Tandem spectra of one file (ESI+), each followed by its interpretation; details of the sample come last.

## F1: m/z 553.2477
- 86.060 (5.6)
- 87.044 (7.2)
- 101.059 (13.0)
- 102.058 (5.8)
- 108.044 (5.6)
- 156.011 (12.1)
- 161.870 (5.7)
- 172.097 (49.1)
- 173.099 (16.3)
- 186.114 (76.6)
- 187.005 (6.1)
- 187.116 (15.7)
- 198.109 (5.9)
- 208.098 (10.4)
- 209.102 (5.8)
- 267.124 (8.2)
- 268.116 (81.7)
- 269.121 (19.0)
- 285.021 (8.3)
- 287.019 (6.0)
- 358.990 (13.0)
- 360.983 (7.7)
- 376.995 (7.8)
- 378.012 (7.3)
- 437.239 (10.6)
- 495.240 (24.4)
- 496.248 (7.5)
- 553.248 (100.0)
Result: Fragments with one fitting formula: 87.044 C4H7O2+, 86.060 C4H8NO+. Retention 3.4 min.

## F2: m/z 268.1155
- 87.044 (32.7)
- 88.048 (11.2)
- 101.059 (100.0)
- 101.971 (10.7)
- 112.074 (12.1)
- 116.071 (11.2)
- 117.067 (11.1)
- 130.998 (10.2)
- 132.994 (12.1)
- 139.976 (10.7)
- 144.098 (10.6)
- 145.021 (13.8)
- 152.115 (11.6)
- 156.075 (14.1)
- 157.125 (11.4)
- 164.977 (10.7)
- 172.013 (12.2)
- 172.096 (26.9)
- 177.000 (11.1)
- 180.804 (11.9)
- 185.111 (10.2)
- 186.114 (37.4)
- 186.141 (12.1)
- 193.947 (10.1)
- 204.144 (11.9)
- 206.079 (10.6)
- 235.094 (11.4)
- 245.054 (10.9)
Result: Fragments with one fitting formula: 116.071 C5H10NO2+, 87.044 C4H7O2+. Retention 3.5 min.

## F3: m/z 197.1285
- 91.053 (12.8) (C7H7+)
- 96.040 (10.3)
- 98.061 (10.1) (C5H8NO+ (loss of C5H9NO))
- 100.074 (8.8)
- 102.947 (12.3)
- 109.087 (9.0)
- 110.104 (9.5)
- 112.114 (11.2) (C7H14N+ (loss of C3H3NO2))
- 113.004 (11.1)
- 118.918 (12.0)
- 121.067 (9.6)
- 121.087 (10.4)
- 122.095 (11.8) (C8H12N+ (loss of C2H5NO2))
- 124.111 (15.6) (C8H14N+ (loss of C2H3NO2))
- 135.042 (9.5)
- 138.958 (10.7)
- 141.971 (8.7)
- 150.060 (17.4)
- 150.965 (8.7)
- 151.072 (9.6)
- 153.064 (14.5)
- 154.073 (100.0)
- 154.945 (9.6)
- 169.054 (9.8)
- 169.131 (10.3)
- 178.017 (12.0)
- 180.103 (16.7) (C10H14NO2+ (loss of NH3))
- 197.128 (20.4) (C10H17N2O2+ (precursor))
Result: Ion formula probably C10H17N2O2+. Estimated probability 0.60. Retention 3.9 min.

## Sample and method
MS platform: maXis
Run type: blank
Dataset: Cave Bacteria Metabolic Profiling
Repository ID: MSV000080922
